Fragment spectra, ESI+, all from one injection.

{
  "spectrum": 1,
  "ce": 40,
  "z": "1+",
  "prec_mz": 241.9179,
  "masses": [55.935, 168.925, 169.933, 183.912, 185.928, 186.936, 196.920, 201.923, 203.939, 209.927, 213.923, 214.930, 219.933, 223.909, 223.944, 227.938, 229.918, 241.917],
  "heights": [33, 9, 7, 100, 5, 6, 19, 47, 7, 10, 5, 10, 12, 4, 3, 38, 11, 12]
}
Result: Likely inorganic or metal-containing ion. The spectrum may be mixed. It comes off at 0.8 min.

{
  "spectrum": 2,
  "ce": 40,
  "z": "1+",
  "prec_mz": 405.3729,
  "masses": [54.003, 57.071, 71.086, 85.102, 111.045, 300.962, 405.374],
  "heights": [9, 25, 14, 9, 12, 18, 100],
  "annotation": ["", "C4H9+", "C5H11+", "C6H13+", "C6H7O2+", "", "C27H49O2+ (precursor)"]
}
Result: [M+H]+ of C27H48O2; a weak lead is 5-henicosylbenzene-1,3-diol, CCCCCCCCCCCCCCCCCCCCCc1cc(O)cc(O)c1 or something close to it. Likely class: Phenols. It comes off at 0.8 min.
Structure candidates for C27H48O2 [M+H]+, most likely first: 5-henicosylbenzene-1,3-diol, CCCCCCCCCCCCCCCCCCCCCc1cc(O)cc(O)c1 (0.29); 4-henicosoxyphenol, CCCCCCCCCCCCCCCCCCCCCOc1ccc(O)cc1 (0.03); something else (0.68)

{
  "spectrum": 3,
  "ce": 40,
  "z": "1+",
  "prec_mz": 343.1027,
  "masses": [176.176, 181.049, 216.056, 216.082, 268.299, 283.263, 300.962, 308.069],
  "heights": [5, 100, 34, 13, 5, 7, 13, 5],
  "annotation": ["", "C9H9O4+", "", "", "", "", "", ""]
}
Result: Ion C15H19O9+, likely [M+H]+ of C15H18O9; structure open. This scan alone may not settle the call. It comes off at 0.8 min.

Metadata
Organism: Triticum aestivum
Instrument: Thermo Q Exactive HF-X Orbitrap
Method: positive polarity, C18
Material: grain
Extract: 80% methanol
Strain: Zhengmai 7698
Sample: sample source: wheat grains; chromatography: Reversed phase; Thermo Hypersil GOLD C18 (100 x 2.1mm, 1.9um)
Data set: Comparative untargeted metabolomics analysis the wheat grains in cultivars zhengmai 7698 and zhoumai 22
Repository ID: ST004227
